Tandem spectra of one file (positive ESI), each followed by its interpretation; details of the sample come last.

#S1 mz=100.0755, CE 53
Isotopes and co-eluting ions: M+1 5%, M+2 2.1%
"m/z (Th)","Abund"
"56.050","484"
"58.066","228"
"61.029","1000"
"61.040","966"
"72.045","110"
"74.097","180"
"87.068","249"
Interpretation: Ion formula C5H10NO+; adduct and structure open. Possibly formed in the source. Some main peaks are unassigned, so the spectrum may be mixed. RT = 1030 s

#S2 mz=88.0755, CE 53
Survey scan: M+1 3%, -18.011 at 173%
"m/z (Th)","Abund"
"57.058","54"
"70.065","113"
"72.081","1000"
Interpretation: C4H10NO+; most likely C4H9NO as [M+H]+. No structure assigned. RT = 1033 s

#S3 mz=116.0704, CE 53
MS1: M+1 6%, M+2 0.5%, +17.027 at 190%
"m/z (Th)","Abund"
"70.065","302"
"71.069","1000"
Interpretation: C5H10NO2+; most likely C5H9NO2 as [M+H]+. No structure assigned. Some main peaks are unassigned, so the spectrum may be mixed. RT = 1033 s

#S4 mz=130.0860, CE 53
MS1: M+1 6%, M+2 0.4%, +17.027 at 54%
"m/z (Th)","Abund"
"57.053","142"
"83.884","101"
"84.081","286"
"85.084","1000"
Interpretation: Ion formula C6H12NO2+; adduct and structure open. Some main peaks are unassigned, so the spectrum may be mixed. RT = 1040 s

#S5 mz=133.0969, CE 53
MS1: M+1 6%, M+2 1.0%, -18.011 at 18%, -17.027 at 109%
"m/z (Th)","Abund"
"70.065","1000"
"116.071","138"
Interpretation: Likely Ornithine, NCCCC(N)C(=O)O (C5H12N2O2, [M+H]+). RT = 1049 s.
Ranked candidates for C5H12N2O2 [M+H]+: Ornithine, NCCCC(N)C(=O)O (83%); not listed (17%)
Fragment ions: 70.065 C4H8N+ (CH5NO2 lost); 116.071 C5H10NO2+ (NH3 lost)

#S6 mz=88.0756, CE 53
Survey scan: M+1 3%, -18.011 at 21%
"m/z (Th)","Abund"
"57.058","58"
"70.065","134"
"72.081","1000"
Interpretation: C4H10NO+; most likely C4H9NO as [M+H]+. No structure assigned. RT = 1056 s

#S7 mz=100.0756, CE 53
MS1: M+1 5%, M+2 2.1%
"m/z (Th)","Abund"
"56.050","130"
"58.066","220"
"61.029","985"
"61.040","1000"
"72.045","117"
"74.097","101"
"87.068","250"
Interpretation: Ion formula C5H10NO+; adduct and structure open. Some main peaks are unassigned, so the spectrum may be mixed. RT = 1056 s

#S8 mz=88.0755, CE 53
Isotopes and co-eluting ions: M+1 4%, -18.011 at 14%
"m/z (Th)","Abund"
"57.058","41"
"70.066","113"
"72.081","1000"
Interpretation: C4H10NO+; most likely C4H9NO as [M+H]+. No structure assigned. RT = 1079 s

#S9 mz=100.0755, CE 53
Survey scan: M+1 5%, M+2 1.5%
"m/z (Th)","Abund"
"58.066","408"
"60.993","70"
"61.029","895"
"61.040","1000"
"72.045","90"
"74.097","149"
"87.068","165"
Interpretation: Ion formula C5H10NO+; adduct and structure open. This scan alone may not settle the call. Some main peaks are unassigned, so the spectrum may be mixed. RT = 1080 s

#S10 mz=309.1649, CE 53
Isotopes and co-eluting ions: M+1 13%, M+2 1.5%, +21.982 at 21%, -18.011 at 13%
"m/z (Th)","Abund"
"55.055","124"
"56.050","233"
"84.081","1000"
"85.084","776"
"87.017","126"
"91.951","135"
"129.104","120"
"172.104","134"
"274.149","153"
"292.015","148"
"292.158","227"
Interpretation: Ion formula probably C12H25N2O7+. Some main peaks are unassigned, so the spectrum may be mixed. RT = 1087 s

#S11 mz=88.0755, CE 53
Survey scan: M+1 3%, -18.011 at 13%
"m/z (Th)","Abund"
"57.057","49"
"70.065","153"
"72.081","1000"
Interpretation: C4H10NO+; most likely C4H9NO as [M+H]+. No structure assigned. RT = 1093 s

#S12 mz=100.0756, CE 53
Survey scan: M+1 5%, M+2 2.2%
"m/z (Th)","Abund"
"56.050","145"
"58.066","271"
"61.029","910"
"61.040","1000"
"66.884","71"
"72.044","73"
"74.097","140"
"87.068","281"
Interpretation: Ion formula C5H10NO+; adduct and structure open. Some main peaks are unassigned, so the spectrum may be mixed. RT = 1103 s

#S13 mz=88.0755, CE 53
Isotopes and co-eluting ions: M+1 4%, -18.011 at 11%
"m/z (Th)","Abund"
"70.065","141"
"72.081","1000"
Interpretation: C4H10NO+; most likely C4H9NO as [M+H]+. No structure assigned. RT = 1116 s

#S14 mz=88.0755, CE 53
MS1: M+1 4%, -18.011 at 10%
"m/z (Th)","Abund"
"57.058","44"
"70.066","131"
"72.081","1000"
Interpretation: C4H10NO+; most likely C4H9NO as [M+H]+. No structure assigned. RT = 1126 s

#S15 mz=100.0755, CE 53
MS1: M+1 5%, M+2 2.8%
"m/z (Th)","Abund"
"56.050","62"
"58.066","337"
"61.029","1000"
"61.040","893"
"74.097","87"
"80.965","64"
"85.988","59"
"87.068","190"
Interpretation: Ion formula C5H10NO+; adduct and structure open. This scan alone may not settle the call. Some main peaks are unassigned, so the spectrum may be mixed. RT = 1126 s

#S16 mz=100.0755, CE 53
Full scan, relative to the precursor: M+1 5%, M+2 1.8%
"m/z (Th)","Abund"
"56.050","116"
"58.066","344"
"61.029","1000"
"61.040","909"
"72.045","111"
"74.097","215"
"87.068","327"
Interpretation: Ion formula C5H10NO+; adduct and structure open. Possibly formed in the source. Some main peaks are unassigned, so the spectrum may be mixed. RT = 1149 s

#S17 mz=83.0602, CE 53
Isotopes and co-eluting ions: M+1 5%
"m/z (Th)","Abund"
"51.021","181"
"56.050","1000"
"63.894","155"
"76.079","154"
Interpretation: C4H7N2+; most likely C4H6N2 as [M+H]+. No structure assigned. RT = 1159 s.
Ranked candidates for C4H6N2 [M+H]+: Fomepizole, Cc1cn[nH]c1 (41%); 1-Methylimidazole, Cn1ccnc1 (12%); 4-methylimidazole, Cc1cnc[nH]1 (8%); not listed (39%)
Fragment ions: 56.050 C3H6N+ (HCN lost)

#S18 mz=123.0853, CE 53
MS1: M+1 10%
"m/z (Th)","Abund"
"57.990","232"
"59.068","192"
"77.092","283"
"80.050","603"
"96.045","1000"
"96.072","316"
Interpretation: Formula: undetermined. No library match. RT = 1159 s

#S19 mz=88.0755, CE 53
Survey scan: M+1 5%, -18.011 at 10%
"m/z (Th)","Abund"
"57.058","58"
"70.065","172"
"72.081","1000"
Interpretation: C4H10NO+; most likely C4H9NO as [M+H]+. No structure assigned. RT = 1162 s

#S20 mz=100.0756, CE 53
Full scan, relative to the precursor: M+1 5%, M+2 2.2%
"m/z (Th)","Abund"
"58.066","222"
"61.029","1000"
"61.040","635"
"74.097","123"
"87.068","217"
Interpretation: Ion formula C5H10NO+; adduct and structure open. This scan alone may not settle the call. Some main peaks are unassigned, so the spectrum may be mixed. RT = 1169 s

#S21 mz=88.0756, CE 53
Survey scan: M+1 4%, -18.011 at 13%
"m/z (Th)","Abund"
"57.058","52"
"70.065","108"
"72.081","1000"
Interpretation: C4H10NO+; most likely C4H9NO as [M+H]+. No structure assigned. RT = 1172 s

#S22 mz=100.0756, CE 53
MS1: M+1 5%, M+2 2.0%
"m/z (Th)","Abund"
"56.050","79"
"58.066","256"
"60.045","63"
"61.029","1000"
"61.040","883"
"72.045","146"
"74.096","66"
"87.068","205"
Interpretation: Ion formula C5H10NO+; adduct and structure open. Some main peaks are unassigned, so the spectrum may be mixed. RT = 1172 s

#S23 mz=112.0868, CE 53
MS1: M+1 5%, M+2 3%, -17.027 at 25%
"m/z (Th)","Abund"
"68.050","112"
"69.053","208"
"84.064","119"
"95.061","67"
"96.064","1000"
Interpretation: Ion formula C5H10N3+; adduct and structure open. Some main peaks are unassigned, so the spectrum may be mixed. RT = 1175 s

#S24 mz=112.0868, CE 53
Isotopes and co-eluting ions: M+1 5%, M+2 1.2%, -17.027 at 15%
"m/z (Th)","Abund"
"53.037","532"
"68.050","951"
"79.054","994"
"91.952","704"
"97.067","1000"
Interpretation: Ion formula C5H10N3+; adduct and structure open. Some main peaks are unassigned, so the spectrum may be mixed. RT = 1179 s

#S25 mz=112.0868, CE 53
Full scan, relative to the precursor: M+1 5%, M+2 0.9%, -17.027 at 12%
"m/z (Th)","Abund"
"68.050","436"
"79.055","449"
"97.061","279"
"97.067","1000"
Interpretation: C5H10N3+; most likely C5H9N3 as [M+H]+. No structure assigned. Some main peaks are unassigned, so the spectrum may be mixed. RT = 1182 s

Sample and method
Organism or sample type: Rattus norvegicus
Mass spectrometer: Thermo Q Exactive Orbitrap
Sample: material: serum; health: control (group housed); treatment: fluoxetine; time: 3 weeks treatment; dose: 15 mg/kg/day; chromatography: HILIC; SeQuant ZIC-HILIC (150 x 2.1mm,5um)
Data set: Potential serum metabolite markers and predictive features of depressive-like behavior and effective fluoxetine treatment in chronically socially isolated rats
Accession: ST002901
